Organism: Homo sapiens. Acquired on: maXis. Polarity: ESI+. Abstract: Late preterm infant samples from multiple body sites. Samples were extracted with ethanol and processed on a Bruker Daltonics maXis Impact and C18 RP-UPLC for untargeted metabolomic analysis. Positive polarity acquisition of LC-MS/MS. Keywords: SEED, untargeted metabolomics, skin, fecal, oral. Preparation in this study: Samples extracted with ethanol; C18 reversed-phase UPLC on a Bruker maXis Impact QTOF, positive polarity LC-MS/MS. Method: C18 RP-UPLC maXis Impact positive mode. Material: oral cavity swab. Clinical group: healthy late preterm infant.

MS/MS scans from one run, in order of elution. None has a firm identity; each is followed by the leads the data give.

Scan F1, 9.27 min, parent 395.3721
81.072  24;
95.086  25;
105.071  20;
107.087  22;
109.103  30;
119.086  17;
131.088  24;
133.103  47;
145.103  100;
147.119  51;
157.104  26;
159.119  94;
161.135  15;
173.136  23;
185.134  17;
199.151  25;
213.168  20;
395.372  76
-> Tentative composition C29H47+. A better scan would help confirm this.
Ranked candidates: 0.13 Ikshusterol, CCC(CCC(C)C1CCC2C3C(O)C=C4CC(O)CCC4(C)C3CCC12C)C(C)C as [M+H-2H2O]+; 0.03 Stigmast-4-ene-3,6-diol, CCC(CCC(C)C1CCC2C3CC(O)C4=CC(O)CCC4(C)C3CCC12C)C(C)C as [M+H-2H2O]+; 0.03 CCC(CCC(C)C1CCC2C3C=CC4=CC=CCC4(C)C3CCC12C)C(C)C as [M+H]+; 0.81 something else
Fragment ions: 95.086 = C7H11+; 105.071 = C8H9+; 107.087 = C8H11+; 109.103 = C8H13+; 119.086 = C9H11+; 131.088 = C10H11+; 133.103 = C10H13+; 145.103 = C11H13+; 161.135 = C12H17+; 185.134 = C14H17+; 395.372 = C29H47+ (precursor)

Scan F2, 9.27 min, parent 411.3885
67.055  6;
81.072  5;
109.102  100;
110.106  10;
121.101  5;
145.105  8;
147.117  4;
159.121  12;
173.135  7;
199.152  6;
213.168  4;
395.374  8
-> Ion C26H51O3+, likely [M+H]+ of C26H50O3; structure open. A better scan would help confirm this.
Fragment ions: 67.055 = C5H7+; 109.102 = C8H13+; 121.101 = C9H13+; 147.117 = C11H15+

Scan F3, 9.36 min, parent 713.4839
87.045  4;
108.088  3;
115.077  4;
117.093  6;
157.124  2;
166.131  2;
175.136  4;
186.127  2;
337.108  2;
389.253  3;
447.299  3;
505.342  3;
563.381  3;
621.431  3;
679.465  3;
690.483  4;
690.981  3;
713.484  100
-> Small ions: 117.093 C6H13O2+, 87.045 C4H7O2+. No formula scored well. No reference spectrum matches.
